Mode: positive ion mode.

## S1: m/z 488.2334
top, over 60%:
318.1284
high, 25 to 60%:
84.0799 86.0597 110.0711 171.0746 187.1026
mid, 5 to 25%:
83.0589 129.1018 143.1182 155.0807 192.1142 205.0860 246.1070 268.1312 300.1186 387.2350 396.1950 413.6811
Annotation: C24H34N5O4S+; most likely C24H33N5O4S as [M+H]+. No structure assigned. (p = 0.74). Eluted at 2.2 min.
Peaks:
84.0799: C5H10N+
86.0597: C4H8NO+
110.0711: C5H8N3+
129.1018: C6H13N2O+
143.1182: C7H15N2O+
155.0807: C7H11N2O2+
171.0746: C5H9N5O2+•
205.0860: C12H13O3+
268.1312: C9H22N3O4S+
300.1186: C18H20O2S+•
387.2350: C22H33N3OS+•
396.1950: C19H30N3O4S+
Chance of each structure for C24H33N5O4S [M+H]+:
Cc1ncsc1-c1ccc(CNC(=O)C2CC(O)CN2C(=O)C(NC(=O)CN)C(C)(C)C)cc1 39%
not listed 61%

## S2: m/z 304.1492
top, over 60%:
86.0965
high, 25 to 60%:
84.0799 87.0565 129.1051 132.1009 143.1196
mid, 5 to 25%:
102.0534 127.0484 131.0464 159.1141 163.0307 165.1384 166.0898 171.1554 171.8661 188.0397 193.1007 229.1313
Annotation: The ion is C12H22N3O6+. A better scan would help confirm this. Eluted at 1.8 min.

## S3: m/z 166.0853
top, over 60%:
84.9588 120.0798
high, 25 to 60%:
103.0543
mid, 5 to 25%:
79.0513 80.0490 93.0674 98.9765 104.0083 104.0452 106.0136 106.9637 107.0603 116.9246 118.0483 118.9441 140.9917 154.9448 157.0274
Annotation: Tentatively Phenylalanine, NC(Cc1ccccc1)C(=O)O (C9H11NO2, [M+H]+). A better scan would help confirm this. (p = 0.55). Eluted at 1.8 min.
Peaks:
80.0490: C5H6N+
103.0543: C8H7+
120.0798: C8H10N+
Chance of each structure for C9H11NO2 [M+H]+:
Phenylalanine, NC(Cc1ccccc1)C(=O)O 55%
not listed 45%

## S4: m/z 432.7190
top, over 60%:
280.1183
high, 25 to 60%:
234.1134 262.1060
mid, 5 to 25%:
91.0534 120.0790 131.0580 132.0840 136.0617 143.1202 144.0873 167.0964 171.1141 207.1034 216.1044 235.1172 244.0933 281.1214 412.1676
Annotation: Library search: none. Formula: undetermined. By mass alone: 91.0534 C7H7+. Eluted at 1.7 min.

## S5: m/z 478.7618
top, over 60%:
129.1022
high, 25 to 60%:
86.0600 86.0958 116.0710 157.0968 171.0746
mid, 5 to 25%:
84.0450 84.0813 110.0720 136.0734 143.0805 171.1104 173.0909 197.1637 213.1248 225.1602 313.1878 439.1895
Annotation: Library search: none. Formula: undetermined. By mass alone: 116.0710 C5H10NO2+, 86.0958 C5H12N+, 86.0600 C4H8NO+, 84.0813 C5H10N+, 84.0450 C4H6NO+. Eluted at 2.4 min.

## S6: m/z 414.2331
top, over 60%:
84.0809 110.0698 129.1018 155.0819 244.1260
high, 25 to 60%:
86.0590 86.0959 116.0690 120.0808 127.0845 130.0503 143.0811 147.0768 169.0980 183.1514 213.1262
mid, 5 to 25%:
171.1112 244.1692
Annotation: C18H32N5O6+; most likely C18H31N5O6 as [M+H]+. No structure assigned. A better scan would help confirm this. (p = 0.81). Eluted at 2.3 min.
Peaks:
84.0809: C5H10N+
86.0959: C5H12N+
120.0808: C8H10N+
129.1018: C6H13N2O+
130.0503: C5H8NO3+
143.0811: C6H11N2O2+
147.0768: C5H11N2O3+
155.0819: C7H11N2O2+
169.0980: C8H13N2O2+
244.1260: C5H18N5O6+
244.1692: C16H22NO+

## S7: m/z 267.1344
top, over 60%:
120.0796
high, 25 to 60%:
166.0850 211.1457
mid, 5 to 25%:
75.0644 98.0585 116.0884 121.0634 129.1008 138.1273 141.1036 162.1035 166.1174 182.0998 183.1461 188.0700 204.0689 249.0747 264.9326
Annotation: Ion formula probably C13H19N2O4+. A better scan would help confirm this. Eluted at 2.0 min.

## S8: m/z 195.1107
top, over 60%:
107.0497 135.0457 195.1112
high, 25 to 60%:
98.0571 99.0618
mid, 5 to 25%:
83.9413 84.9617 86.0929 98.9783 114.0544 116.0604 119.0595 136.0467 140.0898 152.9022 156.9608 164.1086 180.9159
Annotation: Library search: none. Formula: undetermined. By mass alone: 119.0595 C7H7N2+, 114.0544 C5H8NO2+. Eluted at 2.1 min.

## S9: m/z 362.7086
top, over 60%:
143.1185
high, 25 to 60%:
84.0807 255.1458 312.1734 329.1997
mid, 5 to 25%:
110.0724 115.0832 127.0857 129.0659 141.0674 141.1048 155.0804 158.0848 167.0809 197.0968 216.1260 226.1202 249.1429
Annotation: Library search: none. Formula: undetermined. By mass alone: 143.1185 C7H15N2O+, 129.0659 C5H9N2O2+, 84.0807 C5H10N+. Eluted at 2.2 min.

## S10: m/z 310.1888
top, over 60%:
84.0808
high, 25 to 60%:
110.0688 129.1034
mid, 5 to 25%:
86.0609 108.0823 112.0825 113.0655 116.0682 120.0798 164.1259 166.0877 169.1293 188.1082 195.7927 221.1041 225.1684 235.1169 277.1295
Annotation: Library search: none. Formula: undetermined. By mass alone: 120.0798 C8H10N+, 86.0609 C4H8NO+, 84.0808 C5H10N+. Eluted at 2.2 min.

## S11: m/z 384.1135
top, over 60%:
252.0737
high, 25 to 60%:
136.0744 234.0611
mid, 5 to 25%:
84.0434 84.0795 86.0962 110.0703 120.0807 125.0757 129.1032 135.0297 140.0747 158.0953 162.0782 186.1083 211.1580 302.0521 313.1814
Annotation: Tentatively S-N6-succinyladenosine, O=C(O)CC(Nc1ncnc2c1ncn2C1OC(CO)C(O)C1O)C(=O)O or a related isomer (C14H17N5O8, [M+H]+). A better scan would help confirm this. (p = 0.68). Eluted at 1.7 min.
Peaks:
86.0962: C5H12N+
110.0703: C5H8N3+
120.0807: C8H10N+
129.1032: C6H13N2O+
136.0744: C6H8N4+•
162.0782: C7H8N5+
252.0737: C9H10N5O4+
302.0521: C12H8N5O5+
Chance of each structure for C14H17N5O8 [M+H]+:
S-N6-succinyladenosine, O=C(O)CC(Nc1ncnc2c1ncn2C1OC(CO)C(O)C1O)C(=O)O 35%
not listed 65%

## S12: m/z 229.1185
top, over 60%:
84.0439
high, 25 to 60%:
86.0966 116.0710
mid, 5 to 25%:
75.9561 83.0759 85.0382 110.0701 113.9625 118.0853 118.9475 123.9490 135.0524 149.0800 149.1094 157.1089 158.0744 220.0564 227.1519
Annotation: Ion formula probably C10H17N2O4+. Class: Carboxylic acids and derivatives. (p = 0.55). Eluted at 2.2 min.
Peaks:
84.0439: C4H6NO+
86.0966: C5H12N+
116.0710: C5H10NO2+
118.0853: C5H12NO2+
149.0800: C6H13O4+

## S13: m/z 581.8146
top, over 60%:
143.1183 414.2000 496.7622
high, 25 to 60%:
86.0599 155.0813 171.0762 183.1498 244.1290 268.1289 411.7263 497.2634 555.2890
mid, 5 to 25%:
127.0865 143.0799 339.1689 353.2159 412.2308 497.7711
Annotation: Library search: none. Formula: undetermined. By mass alone: 171.0762 C7H11N2O3+, 143.1183 C7H15N2O+, 86.0599 C4H8NO+. Eluted at 2.4 min.

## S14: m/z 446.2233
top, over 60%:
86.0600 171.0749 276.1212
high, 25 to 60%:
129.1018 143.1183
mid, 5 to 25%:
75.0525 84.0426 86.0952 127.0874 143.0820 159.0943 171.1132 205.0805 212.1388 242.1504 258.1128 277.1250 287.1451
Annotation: C18H32N5O8+; most likely C18H31N5O8 as [M+H]+. No structure assigned. A better scan would help confirm this. (p = 0.85). Eluted at 1.7 min.
Peaks:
86.0600: C4H8NO+
127.0874: C6H11N2O+
129.1018: C6H13N2O+
143.0820: C6H11N2O2+
143.1183: C7H15N2O+
171.0749: C5H9N5O2+•
171.1132: C8H15N2O2+
212.1388: C10H18N3O2+
242.1504: C11H20N3O3+
258.1128: C15H16NO3+
287.1451: C9H23N2O8+

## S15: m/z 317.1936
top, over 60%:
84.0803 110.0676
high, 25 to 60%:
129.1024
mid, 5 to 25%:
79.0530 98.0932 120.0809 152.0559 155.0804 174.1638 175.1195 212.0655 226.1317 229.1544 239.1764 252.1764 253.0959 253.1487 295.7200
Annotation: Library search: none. Formula: undetermined. By mass alone: 129.1024 C6H13N2O+, 120.0809 C8H10N+, 84.0803 C5H10N+. Eluted at 2.2 min.

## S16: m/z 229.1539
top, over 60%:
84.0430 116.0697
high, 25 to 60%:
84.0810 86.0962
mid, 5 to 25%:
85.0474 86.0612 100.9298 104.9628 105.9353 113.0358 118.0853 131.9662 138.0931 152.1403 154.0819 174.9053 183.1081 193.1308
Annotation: The ion is C11H21N2O3+. A better scan would help confirm this. Eluted at 2.2 min.

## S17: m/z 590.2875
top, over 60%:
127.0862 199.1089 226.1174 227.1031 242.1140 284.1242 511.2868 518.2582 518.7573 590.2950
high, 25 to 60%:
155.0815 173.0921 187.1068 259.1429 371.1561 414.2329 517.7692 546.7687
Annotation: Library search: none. Formula: undetermined. Eluted at 2.3 min.

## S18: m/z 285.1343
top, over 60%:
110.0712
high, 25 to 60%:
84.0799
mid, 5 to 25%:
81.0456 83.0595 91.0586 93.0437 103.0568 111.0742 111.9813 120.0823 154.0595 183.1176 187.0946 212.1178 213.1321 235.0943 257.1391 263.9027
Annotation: Ion formula probably C15H17N4O2+. Class: Carboxylic acids and derivatives. (p = 0.64). Eluted at 1.9 min.
Peaks:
81.0456: C4H5N2+
83.0595: C4H7N2+
84.0799: C5H10N+
110.0712: C5H8N3+
212.1178: C13H14N3+
257.1391: C14H17N4O+
Chance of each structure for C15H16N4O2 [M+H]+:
CYCLO(-HIS-PHE), O=C1NC(Cc2cnc[nH]2)C(=O)NC1Cc1ccccc1 39%
not listed 61%

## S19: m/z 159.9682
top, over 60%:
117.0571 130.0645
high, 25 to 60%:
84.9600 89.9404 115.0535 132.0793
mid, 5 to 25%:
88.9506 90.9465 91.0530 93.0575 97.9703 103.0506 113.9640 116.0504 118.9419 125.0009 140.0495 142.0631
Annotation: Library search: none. Formula: undetermined. Eluted at 2.1 min.

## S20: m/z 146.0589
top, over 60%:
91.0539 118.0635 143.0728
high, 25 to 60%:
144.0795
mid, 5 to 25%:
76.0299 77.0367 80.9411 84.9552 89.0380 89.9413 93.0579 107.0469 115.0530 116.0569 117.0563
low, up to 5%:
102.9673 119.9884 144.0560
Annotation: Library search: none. Formula: undetermined. Precursor loses CO to 118.0635. By mass alone: 91.0539 C7H7+, 89.0380 C7H5+. Eluted at 2.1 min.

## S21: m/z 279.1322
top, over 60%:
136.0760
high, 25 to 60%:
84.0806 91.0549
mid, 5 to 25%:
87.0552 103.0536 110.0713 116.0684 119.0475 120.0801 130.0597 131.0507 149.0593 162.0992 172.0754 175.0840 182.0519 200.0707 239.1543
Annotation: C14H19N2O4+; most likely C14H18N2O4 as [M+H]+. No structure assigned. A better scan would help confirm this. (p = 0.81). Eluted at 1.7 min.
Peaks:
84.0806: C5H10N+
87.0552: C3H7N2O+
91.0549: C7H7+
103.0536: C8H7+
120.0801: C8H10N+
136.0760: C8H10NO+
149.0593: C9H9O2+
172.0754: C11H10NO+
200.0707: C12H10NO2+
Chance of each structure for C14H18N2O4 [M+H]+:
tyrosyl-proline, NC(Cc1ccc(O)cc1)C(=O)N1CCCC1C(=O)O 11%
not listed 89%

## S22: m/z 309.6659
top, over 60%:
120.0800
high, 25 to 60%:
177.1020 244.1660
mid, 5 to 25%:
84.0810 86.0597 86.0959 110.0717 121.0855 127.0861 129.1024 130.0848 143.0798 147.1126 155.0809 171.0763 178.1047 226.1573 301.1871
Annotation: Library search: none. Formula: undetermined. By mass alone: 86.0959 C5H12N+, 86.0597 C4H8NO+, 84.0810 C5H10N+. Eluted at 2.3 min.

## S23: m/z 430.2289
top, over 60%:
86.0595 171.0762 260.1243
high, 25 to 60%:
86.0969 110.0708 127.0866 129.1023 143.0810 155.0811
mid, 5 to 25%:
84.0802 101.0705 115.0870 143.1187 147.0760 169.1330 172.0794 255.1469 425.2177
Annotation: Ion formula probably C18H32N5O7+. (p = 0.58). Eluted at 2.3 min.
Peaks:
84.0802: C5H10N+
86.0595: C4H8NO+
86.0969: C5H12N+
101.0705: C4H9N2O+
110.0708: C5H8N3+
115.0870: C5H11N2O+
127.0866: C6H11N2O+
129.1023: C6H13N2O+
143.0810: C6H11N2O2+
143.1187: C7H15N2O+
147.0760: C5H11N2O3+
155.0811: C7H11N2O2+
169.1330: C9H17N2O+
171.0762: C7H11N2O3+
255.1469: C13H21NO4+•
260.1243: C10H18N3O5+

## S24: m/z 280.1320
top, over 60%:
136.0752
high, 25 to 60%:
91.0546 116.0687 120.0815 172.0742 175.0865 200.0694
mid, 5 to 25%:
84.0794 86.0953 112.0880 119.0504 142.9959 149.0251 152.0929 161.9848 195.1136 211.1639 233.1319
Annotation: Ion formula probably C18H18NO2+. A better scan would help confirm this. Eluted at 1.7 min.

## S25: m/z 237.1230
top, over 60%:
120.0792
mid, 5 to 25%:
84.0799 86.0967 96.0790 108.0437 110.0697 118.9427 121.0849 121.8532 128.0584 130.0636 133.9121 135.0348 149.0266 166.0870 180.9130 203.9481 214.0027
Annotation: C12H17N2O3+; most likely C12H16N2O3 as [M+H]+. No structure assigned. Eluted at 1.9 min.

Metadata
Acquired on: maXis
Preparation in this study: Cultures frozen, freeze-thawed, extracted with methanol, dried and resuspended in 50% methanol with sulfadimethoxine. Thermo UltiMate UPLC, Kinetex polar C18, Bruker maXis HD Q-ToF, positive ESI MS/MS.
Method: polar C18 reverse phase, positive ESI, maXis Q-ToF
Strain: Lactobacillus gasseri EX336960VC07
Run type: medium control
Time: 72 h anaerobic incubation
Medium: fecal culture medium with bile salts
Extract: methanol
Dataset: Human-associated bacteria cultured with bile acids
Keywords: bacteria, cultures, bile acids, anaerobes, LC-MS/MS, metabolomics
